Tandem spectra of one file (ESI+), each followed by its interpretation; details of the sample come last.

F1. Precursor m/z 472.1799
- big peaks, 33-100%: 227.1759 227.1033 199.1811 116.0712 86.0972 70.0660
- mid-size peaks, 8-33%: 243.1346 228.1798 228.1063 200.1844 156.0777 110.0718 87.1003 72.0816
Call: Low-mass fragments fit 156.0777 C6H10N3O2+, 116.0712 C5H10NO2+, 110.0718 C5H8N3+, 86.0972 C5H12N+, 72.0816 C4H10N+, 70.0660 C4H8N+. Commonly read as 86.0972 (leucine or isoleucine immonium), 70.0660 (proline immonium), though other structures fit. Retention time: 435 s.

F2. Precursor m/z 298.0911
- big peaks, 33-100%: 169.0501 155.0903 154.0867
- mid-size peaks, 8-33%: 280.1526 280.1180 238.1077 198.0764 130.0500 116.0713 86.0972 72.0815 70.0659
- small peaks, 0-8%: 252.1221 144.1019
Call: Mass differences fit C5H7NO3 to 169.0501. Low-mass fragments fit 154.0867 C8H12NO2+, 130.0500 C5H8NO3+, 116.0713 C5H10NO2+, 86.0972 C5H12N+, 72.0815 C4H10N+, 70.0659 C4H8N+. Commonly read as 86.0972 (leucine or isoleucine immonium), 70.0659 (proline immonium), though other structures fit. Retention time: 436 s.

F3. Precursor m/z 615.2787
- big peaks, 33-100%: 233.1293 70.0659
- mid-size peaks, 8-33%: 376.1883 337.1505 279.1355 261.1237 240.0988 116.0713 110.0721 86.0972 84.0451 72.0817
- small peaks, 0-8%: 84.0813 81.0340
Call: Low-mass fragments fit 116.0713 C5H10NO2+, 110.0721 C5H8N3+, 86.0972 C5H12N+, 84.0813 C5H10N+, 84.0451 C4H6NO+, 81.0340 C5H5O+, 70.0659 C4H8N+. Commonly read as 70.0659 (proline immonium), though other structures fit. Retention time: 432 s.

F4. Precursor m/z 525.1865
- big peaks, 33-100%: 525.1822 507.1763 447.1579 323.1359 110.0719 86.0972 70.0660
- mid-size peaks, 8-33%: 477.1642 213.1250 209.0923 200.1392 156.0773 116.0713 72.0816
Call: Low-mass fragments fit 156.0773 C6H10N3O2+, 116.0713 C5H10NO2+, 110.0719 C5H8N3+, 86.0972 C5H12N+, 72.0816 C4H10N+, 70.0660 C4H8N+. Commonly read as 110.0719 (histidine immonium), 86.0972 (leucine or isoleucine immonium), 70.0660 (proline immonium), though other structures fit. Retention time: 434 s.

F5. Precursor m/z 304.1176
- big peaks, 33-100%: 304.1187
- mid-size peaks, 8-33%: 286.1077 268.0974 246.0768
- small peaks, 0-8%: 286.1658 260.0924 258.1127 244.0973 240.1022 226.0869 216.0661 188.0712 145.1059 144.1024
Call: C16H18NO5+; most likely C16H17NO5 as [M+H]+. No structure assigned. Confidence 0.81. Retention time: 431 s.
Peak formulas, by exact mass: 304.1187: precursor; 286.1077: C16H16NO4+; 268.0974: C16H14NO3+; 260.0924: C14H14NO4+; 258.1127: C15H16NO3+; 246.0768: C13H12NO4+; 244.0973: C14H14NO3+; 240.1022: C15H14NO2+; 226.0869: C14H12NO2+; 216.0661: C12H10NO3+; 188.0712: C11H10NO2+

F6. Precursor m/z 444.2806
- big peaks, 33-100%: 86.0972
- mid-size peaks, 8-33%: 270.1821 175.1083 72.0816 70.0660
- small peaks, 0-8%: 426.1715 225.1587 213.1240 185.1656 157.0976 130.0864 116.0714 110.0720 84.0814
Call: Low-mass fragments fit 116.0714 C5H10NO2+, 110.0720 C5H8N3+, 86.0972 C5H12N+, 72.0816 C4H10N+, 70.0660 C4H8N+. Commonly read as 86.0972 (leucine or isoleucine immonium), 70.0660 (proline immonium), though other structures fit. Retention time: 435 s.

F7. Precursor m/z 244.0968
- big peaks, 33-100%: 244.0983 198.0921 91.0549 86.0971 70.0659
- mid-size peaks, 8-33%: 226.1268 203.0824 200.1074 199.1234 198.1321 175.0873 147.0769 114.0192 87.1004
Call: Composition C14H14NO3+; not identified further. Confidence 1.00. Retention time: 432 s.
Peak formulas, by exact mass: 244.0983: precursor; 200.1074: C13H14NO+; 198.0921: C13H12NO+; 114.0192: C4H4NO3+; 91.0549: C7H7+; 70.0659: C4H8N+

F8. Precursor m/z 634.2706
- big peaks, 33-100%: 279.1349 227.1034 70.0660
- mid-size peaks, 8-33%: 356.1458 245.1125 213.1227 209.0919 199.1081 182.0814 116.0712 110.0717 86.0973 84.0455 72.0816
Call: Low-mass fragments fit 116.0712 C5H10NO2+, 110.0717 C5H8N3+, 86.0973 C5H12N+, 72.0816 C4H10N+, 70.0660 C4H8N+. Commonly read as 110.0717 (histidine immonium), 86.0973 (leucine or isoleucine immonium), 70.0660 (proline immonium), though other structures fit. Retention time: 436 s.

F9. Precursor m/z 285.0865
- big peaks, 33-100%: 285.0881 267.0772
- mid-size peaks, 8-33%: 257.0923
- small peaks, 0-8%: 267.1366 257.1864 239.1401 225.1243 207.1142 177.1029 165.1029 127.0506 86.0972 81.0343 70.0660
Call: Mass differences fit H2O to 267.0772, CO to 257.0923. Low-mass fragments fit 165.1029 C9H13N2O+, 127.0506 C5H7N2O2+, 86.0972 C5H12N+, 81.0343 C5H5O+, 70.0660 C4H8N+. Candidate ion formulas, none certain: C10H14ClN6O2+, score 0.09. Retention time: 435 s.

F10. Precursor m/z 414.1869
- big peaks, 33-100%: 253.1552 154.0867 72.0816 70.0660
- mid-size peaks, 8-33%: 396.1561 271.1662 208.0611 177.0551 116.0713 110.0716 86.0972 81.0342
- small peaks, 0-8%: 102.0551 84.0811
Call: Low-mass fragments fit 154.0867 C8H12NO2+, 116.0713 C5H10NO2+, 110.0716 C5H8N3+, 102.0551 C4H8NO2+, 86.0972 C5H12N+, 84.0811 C5H10N+, 81.0342 C5H5O+, 72.0816 C4H10N+, 70.0660 C4H8N+. Commonly read as 86.0972 (leucine or isoleucine immonium), 70.0660 (proline immonium), though other structures fit. Candidate ion formulas, none certain: C18H28N3O8+, score 0.45. Retention time: 436 s.

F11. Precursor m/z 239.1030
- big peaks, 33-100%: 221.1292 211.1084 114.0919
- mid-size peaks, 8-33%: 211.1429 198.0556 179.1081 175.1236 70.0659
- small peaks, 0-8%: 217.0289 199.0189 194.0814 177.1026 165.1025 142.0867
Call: Best ion formula, uncertain: C11H15N2O4+. Confidence 0.54. Retention time: 433 s.
Peak formulas, by exact mass: 211.1084: C10H15N2O3+; 177.1026: C10H13N2O+; 165.1025: C9H13N2O+; 142.0867: C7H12NO2+; 114.0919: C6H12NO+; 70.0659: C4H8N+

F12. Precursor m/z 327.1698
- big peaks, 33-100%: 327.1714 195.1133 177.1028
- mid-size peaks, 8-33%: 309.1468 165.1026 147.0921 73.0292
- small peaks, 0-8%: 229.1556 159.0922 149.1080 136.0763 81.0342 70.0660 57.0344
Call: Best ion formula, uncertain: C19H23N2O3+. Confidence 0.54. Retention time: 429 s.
Peak formulas, by exact mass: 327.1714: precursor; 195.1133: C10H15N2O2+; 177.1028: C10H13N2O+; 165.1026: C9H13N2O+; 159.0922: C10H11N2+; 149.1080: C9H13N2+; 147.0921: C9H11N2+; 136.0763: C8H10NO+; 81.0342: C5H5O+; 73.0292: C3H5O2+; 70.0660: C4H8N+; 57.0344: C3H5O+

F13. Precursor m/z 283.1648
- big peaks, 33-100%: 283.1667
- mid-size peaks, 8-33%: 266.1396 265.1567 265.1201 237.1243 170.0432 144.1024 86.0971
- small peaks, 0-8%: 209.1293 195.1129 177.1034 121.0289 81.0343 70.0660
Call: Best ion formula, uncertain: C14H23N2O4+. Confidence 0.85. Retention time: 435 s.
Peak formulas, by exact mass: 283.1667: precursor; 266.1396: C14H20NO4+; 265.1567: C14H21N2O3+; 237.1243: C12H17N2O3+; 209.1293: C11H17N2O2+; 195.1129: C10H15N2O2+; 177.1034: C10H13N2O+; 144.1024: C7H14NO2+; 121.0289: C7H5O2+; 86.0971: C5H12N+; 81.0343: C5H5O+; 70.0660: C4H8N+

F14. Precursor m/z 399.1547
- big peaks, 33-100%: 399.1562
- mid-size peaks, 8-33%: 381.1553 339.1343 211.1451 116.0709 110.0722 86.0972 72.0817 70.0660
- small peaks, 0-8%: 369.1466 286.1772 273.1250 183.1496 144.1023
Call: Best ion formula, uncertain: C21H23N2O6+. Another ion of the same compound would help confirm this. Confidence 0.57. Retention time: 434 s.
Peak formulas, by exact mass: 399.1562: precursor; 369.1466: C20H21N2O5+; 339.1343: C19H19N2O4+; 273.1250: C15H17N2O3+; 144.1023: C7H14NO2+; 116.0709: C5H10NO2+; 86.0972: C5H12N+; 72.0817: C4H10N+; 70.0660: C4H8N+

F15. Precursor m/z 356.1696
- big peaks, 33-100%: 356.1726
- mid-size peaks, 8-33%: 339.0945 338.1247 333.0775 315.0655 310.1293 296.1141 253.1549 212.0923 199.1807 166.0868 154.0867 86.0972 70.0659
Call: Mass differences fit C2H6O to 310.1293. Low-mass fragments fit 154.0867 C8H12NO2+, 86.0972 C5H12N+, 70.0659 C4H8N+. Commonly read as 86.0972 (leucine or isoleucine immonium), 70.0659 (proline immonium), though other structures fit. Retention time: 436 s.

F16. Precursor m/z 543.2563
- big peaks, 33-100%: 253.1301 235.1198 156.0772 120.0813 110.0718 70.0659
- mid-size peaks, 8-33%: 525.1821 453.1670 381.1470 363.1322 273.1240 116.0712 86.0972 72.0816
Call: Low-mass fragments fit 156.0772 C6H10N3O2+, 120.0813 C8H10N+, 116.0712 C5H10NO2+, 110.0718 C5H8N3+, 86.0972 C5H12N+, 72.0816 C4H10N+, 70.0659 C4H8N+. Commonly read as 120.0813 (phenylalanine immonium), 110.0718 (histidine immonium), 86.0972 (leucine or isoleucine immonium), though other structures fit. Candidate ion formulas, none certain: C26H35N6O7+, score 0.12. Retention time: 434 s.

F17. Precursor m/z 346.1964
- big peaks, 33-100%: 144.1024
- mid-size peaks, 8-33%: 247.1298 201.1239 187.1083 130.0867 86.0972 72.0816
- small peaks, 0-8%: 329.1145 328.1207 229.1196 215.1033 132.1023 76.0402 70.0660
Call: Best ion formula, uncertain: C15H28N3O6+. A better scan would help confirm this. Confidence 0.58. Retention time: 432 s.
Possible structures for C15H27N3O6 [M+H]+ (probability): Val-Asp-Ile, CCC(C)C(NC(=O)C(CC(=O)O)NC(=O)C(N)C(C)C)C(=O)O: 0.08; Leu-Asp-Val, CC(C)CC(N)C(=O)NC(CC(=O)O)C(=O)NC(C(=O)O)C(C)C: 0.04; Asp-Leu-Val, CC(C)CC(NC(=O)C(N)CC(=O)O)C(=O)NC(C(=O)O)C(C)C: 0.03; none of these: 0.85
Peak formulas, by exact mass: 247.1298: C10H19N2O5+; 229.1196: C10H17N2O4+; 201.1239: C9H17N2O3+; 187.1083: C8H15N2O3+; 144.1024: C7H14NO2+; 130.0867: C6H12NO2+; 86.0972: C5H12N+; 76.0402: C2H6NO2+; 72.0816: C4H10N+; 70.0660: C4H8N+

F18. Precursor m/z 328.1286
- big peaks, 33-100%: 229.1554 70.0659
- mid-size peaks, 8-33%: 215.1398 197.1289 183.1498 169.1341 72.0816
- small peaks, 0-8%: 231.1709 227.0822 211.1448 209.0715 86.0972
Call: Low-mass fragments fit 169.1341 C9H17N2O+, 86.0972 C5H12N+, 72.0816 C4H10N+, 70.0659 C4H8N+. Commonly read as 70.0659 (proline immonium), though other structures fit. Retention time: 434 s.

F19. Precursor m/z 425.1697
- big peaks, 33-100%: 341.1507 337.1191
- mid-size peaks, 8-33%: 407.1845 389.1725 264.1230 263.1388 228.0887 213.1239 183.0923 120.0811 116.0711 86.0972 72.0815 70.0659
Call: Low-mass fragments fit 120.0811 C8H10N+, 116.0711 C5H10NO2+, 86.0972 C5H12N+, 72.0815 C4H10N+, 70.0659 C4H8N+. Commonly read as 70.0659 (proline immonium), though other structures fit. Retention time: 434 s.

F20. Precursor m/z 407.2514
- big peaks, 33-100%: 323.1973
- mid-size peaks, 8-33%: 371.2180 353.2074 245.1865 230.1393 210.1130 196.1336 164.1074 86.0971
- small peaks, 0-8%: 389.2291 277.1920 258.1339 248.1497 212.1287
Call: Low-mass fragments fit 164.1074 C10H14NO+, 86.0971 C5H12N+. Commonly read as 86.0971 (leucine or isoleucine immonium), though other structures fit. Retention time: 429 s.

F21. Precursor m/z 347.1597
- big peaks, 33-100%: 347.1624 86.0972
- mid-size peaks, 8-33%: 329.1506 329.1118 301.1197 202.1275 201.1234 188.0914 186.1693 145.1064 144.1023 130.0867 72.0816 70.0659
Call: Best ion formula, uncertain: C18H23N2O5+. Confidence 0.81. Retention time: 435 s.
Peak formulas, by exact mass: 347.1624: precursor; 329.1506: C18H21N2O4+; 301.1197: C16H17N2O4+; 201.1234: C9H17N2O3+; 144.1023: C7H14NO2+; 130.0867: C6H12NO2+; 86.0972: C5H12N+; 72.0816: C4H10N+; 70.0659: C4H8N+

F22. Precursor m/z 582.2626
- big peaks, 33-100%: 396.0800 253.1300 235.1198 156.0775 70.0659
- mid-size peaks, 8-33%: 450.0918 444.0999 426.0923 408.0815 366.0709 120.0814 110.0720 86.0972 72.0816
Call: Low-mass fragments fit 156.0775 C6H10N3O2+, 120.0814 C8H10N+, 110.0720 C5H8N3+, 86.0972 C5H12N+, 72.0816 C4H10N+, 70.0659 C4H8N+. Commonly read as 120.0814 (phenylalanine immonium), 110.0720 (histidine immonium), 86.0972 (leucine or isoleucine immonium), though other structures fit. Retention time: 432 s.

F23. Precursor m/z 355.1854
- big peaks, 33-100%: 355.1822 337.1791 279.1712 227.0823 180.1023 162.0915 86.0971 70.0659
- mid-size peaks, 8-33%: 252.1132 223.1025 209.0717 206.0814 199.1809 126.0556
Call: Low-mass fragments fit 126.0556 C6H8NO2+, 86.0971 C5H12N+, 70.0659 C4H8N+. Commonly read as 86.0971 (leucine or isoleucine immonium), 70.0659 (proline immonium), though other structures fit. Retention time: 433 s.

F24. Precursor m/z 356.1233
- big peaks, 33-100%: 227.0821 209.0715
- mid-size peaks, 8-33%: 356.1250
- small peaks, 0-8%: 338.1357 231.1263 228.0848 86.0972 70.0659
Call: Mass differences fit C5H7NO3 to 227.0821. Candidate ion formulas, none certain: C18H18N3O5+, score 0.48; C16H20F2N3O2S+, score 0.45. Retention time: 428 s.

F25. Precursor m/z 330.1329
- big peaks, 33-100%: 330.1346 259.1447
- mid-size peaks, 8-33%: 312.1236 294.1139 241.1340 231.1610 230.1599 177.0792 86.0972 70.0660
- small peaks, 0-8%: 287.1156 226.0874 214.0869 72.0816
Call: Best ion formula, uncertain: C18H20NO5+. Confidence 0.52. Retention time: 432 s.
Peak formulas, by exact mass: 330.1346: precursor; 312.1236: C18H18NO4+; 294.1139: C18H16NO3+; 287.1156: C16H17NO4+•; 226.0874: C14H12NO2+; 214.0869: C13H12NO2+; 177.0792: C10H11NO2+•; 86.0972: C5H12N+; 72.0816: C4H10N+; 70.0660: C4H8N+

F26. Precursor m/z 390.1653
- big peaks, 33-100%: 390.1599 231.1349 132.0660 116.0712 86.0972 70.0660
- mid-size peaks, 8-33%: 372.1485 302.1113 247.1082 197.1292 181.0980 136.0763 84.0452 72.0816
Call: Low-mass fragments fit 136.0763 C8H10NO+, 132.0660 C5H10NO3+, 116.0712 C5H10NO2+, 86.0972 C5H12N+, 84.0452 C4H6NO+, 72.0816 C4H10N+, 70.0660 C4H8N+. Commonly read as 136.0763 (tyrosine immonium), 86.0972 (leucine or isoleucine immonium), 70.0660 (proline immonium), though other structures fit. Candidate ion formulas, none certain: C19H24N3O6+, score 0.24. Retention time: 436 s.

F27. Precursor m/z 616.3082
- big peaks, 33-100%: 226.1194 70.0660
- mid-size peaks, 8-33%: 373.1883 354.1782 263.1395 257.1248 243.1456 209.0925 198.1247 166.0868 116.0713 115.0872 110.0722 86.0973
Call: [M+H]+ of C29H41N7O8; a weak lead is NC(=O)CCC(NC(=O)C1CCCN1)C(=O)NC(CCC(N)=O)C(=O)N1CCCC1C(=O)NC(Cc1ccccc1)C(=O)O or something close to it. Class: Polypeptides. Confidence 0.52. Retention time: 435 s.
Peak formulas, by exact mass: 354.1782: C15H24N5O5+; 263.1395: C14H19N2O3+; 243.1456: C10H19N4O3+; 226.1194: C10H16N3O3+; 209.0925: C10H13N2O3+; 198.1247: C9H16N3O2+; 166.0868: C9H12NO2+; 116.0713: C5H10NO2+; 115.0872: C5H11N2O+; 110.0722: C5H8N3+; 86.0973: C5H12N+; 70.0660: C4H8N+

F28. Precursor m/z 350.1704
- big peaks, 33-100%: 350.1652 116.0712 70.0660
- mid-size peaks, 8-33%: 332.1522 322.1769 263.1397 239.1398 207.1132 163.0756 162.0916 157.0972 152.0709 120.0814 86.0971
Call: Mass differences fit CO to 322.1769. Low-mass fragments fit 152.0709 C8H10NO2+, 120.0814 C8H10N+, 116.0712 C5H10NO2+, 86.0971 C5H12N+, 70.0660 C4H8N+. Commonly read as 120.0814 (phenylalanine immonium), 86.0971 (leucine or isoleucine immonium), 70.0660 (proline immonium), though other structures fit. Candidate ion formulas, none certain: C17H24N3O5+, score 0.24. Retention time: 435 s.

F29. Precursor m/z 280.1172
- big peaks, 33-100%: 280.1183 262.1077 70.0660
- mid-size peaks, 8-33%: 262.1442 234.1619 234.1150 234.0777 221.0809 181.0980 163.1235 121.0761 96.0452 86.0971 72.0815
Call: C14H18NO5+; most likely C14H17NO5 as [M+H]+. No structure assigned. A better scan would help confirm this. Confidence 0.75. Retention time: 434 s.
Peak formulas, by exact mass: 280.1183: precursor; 262.1077: C14H16NO4+; 234.0777: C12H12NO4+; 221.0809: C12H13O4+; 96.0452: C5H6NO+; 86.0971: C5H12N+; 72.0815: C4H10N+; 70.0660: C4H8N+

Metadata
Source given for the study: cereal vinegar sediment (food)
Instrument: Q Exactive HF-X
Material: cereal vinegar sediment
Extract: 80% methanol
Method: positive mode, HSS T3, Q Exactive HF-X
Data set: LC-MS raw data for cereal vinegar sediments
